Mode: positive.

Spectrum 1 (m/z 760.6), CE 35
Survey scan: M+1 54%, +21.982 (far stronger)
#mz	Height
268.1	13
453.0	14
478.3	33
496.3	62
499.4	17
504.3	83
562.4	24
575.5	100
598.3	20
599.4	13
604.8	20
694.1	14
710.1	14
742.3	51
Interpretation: Ion formula probably C42H83NO8P+. A better scan would help confirm this. Observed at 35.8 min.

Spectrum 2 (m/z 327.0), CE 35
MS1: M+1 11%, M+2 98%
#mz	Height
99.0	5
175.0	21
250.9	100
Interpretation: Reads as inorganic or metal-containing ion. Observed at 36.3 min.

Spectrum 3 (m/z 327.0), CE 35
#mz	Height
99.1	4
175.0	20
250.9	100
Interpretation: Reads as inorganic or metal-containing ion. A better scan would help confirm this. Observed at 36.3 min.

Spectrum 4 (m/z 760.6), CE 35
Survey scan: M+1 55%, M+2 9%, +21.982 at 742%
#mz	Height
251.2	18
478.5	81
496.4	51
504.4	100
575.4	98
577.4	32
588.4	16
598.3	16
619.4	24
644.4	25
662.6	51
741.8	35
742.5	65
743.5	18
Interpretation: Ion formula probably C42H83NO8P+. Observed at 36.0 min.

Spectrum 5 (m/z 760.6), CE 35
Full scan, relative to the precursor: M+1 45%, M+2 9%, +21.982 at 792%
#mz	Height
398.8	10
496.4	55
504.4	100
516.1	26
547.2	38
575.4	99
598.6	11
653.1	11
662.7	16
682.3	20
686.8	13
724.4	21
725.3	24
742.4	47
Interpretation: Ion formula probably C42H83NO8P+. A better scan would help confirm this. Observed at 35.8 min.

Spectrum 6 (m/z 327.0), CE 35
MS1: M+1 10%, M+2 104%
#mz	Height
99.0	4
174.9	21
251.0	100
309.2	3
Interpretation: Reads as inorganic or metal-containing ion. Observed at 36.4 min.

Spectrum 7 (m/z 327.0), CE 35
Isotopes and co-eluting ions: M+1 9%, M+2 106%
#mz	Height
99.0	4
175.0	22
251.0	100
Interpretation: Reads as inorganic or metal-containing ion. Observed at 36.3 min.

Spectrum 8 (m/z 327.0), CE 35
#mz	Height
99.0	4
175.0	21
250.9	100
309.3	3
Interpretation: Reads as inorganic or metal-containing ion. A better scan would help confirm this. Observed at 36.4 min.

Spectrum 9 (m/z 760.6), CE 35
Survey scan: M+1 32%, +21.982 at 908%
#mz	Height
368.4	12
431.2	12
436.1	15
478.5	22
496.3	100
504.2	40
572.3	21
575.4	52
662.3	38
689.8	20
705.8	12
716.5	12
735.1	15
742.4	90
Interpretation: Tentatively the lipid PC 34:1 (C42H83NO8P, [M]+). Observed at 35.9 min.

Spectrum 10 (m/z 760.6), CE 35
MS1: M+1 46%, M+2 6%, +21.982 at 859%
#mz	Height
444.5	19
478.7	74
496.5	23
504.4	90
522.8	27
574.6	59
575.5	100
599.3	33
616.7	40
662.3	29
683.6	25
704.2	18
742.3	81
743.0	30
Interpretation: Ion formula probably C42H83NO8P+. A better scan would help confirm this. Observed at 35.7 min.

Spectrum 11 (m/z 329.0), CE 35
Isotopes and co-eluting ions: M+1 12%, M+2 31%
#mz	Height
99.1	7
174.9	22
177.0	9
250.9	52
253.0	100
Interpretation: Reads as inorganic or metal-containing ion. A better scan would help confirm this. Observed at 36.4 min.

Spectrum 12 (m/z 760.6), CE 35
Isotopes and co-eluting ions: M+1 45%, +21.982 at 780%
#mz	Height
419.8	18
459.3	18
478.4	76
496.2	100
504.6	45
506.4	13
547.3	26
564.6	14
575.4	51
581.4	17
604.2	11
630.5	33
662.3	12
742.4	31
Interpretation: Ion formula probably C42H83NO8P+. A better scan would help confirm this. Observed at 36.1 min.

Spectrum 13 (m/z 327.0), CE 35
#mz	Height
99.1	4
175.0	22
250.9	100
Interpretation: Reads as inorganic or metal-containing ion. A better scan would help confirm this. Observed at 36.2 min.

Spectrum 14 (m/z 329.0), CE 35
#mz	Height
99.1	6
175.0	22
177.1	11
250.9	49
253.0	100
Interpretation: Reads as inorganic or metal-containing ion. Observed at 36.3 min.

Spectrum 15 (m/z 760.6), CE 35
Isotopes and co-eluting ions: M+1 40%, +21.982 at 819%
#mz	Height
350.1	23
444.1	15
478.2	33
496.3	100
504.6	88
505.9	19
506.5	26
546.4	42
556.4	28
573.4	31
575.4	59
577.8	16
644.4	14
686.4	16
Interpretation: Tentatively the lipid PC 34:1 (C42H83NO8P, [M]+). Observed at 36.1 min.

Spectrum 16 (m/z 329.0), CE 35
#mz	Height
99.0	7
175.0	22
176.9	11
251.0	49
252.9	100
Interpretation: Reads as inorganic or metal-containing ion. A better scan would help confirm this. Observed at 36.4 min.

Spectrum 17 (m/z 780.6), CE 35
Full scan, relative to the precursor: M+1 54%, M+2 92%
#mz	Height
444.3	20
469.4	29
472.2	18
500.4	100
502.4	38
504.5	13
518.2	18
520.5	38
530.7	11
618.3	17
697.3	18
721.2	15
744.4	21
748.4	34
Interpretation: Ion formula probably C42H80NNaO8P+. Another ion of the same compound would help confirm this. Observed at 36.4 min.

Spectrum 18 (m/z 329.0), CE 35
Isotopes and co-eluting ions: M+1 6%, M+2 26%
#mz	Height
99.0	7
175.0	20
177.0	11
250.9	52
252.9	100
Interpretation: Reads as inorganic or metal-containing ion. A better scan would help confirm this. Observed at 36.4 min.

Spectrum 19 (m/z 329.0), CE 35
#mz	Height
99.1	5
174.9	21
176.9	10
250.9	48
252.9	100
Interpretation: Reads as inorganic or metal-containing ion. Observed at 36.2 min.

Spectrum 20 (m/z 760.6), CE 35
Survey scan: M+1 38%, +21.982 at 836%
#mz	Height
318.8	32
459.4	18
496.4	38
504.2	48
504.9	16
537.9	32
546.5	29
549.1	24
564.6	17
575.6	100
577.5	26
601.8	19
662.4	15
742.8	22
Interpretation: Tentatively the lipid PC 34:1 (C42H83NO8P, [M]+). Observed at 35.8 min.

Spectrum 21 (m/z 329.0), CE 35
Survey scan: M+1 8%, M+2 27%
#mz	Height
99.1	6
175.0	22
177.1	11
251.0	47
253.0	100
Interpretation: Reads as inorganic or metal-containing ion. A better scan would help confirm this. Observed at 36.3 min.

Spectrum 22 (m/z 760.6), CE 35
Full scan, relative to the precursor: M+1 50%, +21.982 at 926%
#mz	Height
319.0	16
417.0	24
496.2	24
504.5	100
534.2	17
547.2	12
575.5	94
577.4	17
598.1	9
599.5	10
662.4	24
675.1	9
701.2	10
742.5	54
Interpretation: Ion formula probably C42H83NO8P+. A better scan would help confirm this. Observed at 36.1 min.

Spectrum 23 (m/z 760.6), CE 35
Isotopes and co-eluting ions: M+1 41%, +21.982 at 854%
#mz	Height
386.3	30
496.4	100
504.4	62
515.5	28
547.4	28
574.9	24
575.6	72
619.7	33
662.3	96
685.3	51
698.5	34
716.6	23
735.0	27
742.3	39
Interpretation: Ion formula probably C42H83NO8P+. A better scan would help confirm this. Observed at 36.0 min.

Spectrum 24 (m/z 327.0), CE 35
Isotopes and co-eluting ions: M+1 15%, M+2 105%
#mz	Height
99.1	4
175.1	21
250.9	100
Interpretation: Reads as inorganic or metal-containing ion. A better scan would help confirm this. Observed at 36.2 min.

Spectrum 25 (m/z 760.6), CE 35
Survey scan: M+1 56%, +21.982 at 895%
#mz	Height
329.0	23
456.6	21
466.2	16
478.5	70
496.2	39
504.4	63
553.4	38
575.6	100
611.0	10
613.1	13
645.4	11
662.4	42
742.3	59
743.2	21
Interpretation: Ion formula probably C42H83NO8P+. A better scan would help confirm this. Observed at 35.8 min.

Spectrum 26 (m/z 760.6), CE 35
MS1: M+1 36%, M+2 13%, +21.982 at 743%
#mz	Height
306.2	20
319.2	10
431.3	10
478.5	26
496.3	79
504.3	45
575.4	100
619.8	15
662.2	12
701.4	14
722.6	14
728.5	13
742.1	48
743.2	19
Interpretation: Ion formula probably C42H83NO8P+. A better scan would help confirm this. Observed at 36.0 min.

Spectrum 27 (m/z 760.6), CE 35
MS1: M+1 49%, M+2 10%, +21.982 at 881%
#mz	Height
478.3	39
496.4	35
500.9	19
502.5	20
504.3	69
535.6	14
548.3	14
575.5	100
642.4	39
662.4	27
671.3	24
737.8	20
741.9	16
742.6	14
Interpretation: Ion formula probably C42H83NO8P+. A better scan would help confirm this. Observed at 35.9 min.

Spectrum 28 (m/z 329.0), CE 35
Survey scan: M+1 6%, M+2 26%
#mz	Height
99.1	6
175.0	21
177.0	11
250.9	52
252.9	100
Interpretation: Reads as inorganic or metal-containing ion. Observed at 36.3 min.

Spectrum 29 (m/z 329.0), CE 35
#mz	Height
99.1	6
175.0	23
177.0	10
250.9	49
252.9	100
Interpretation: Reads as inorganic or metal-containing ion. Observed at 36.2 min.

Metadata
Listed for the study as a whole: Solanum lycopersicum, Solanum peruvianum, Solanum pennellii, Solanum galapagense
Mass spectrometer: LTQ-FT (Thermo Fisher Scientific)
This injection: cultivar: Micro-Tom; tissue: fruit; organism: Solanum lycopersicum
Dataset: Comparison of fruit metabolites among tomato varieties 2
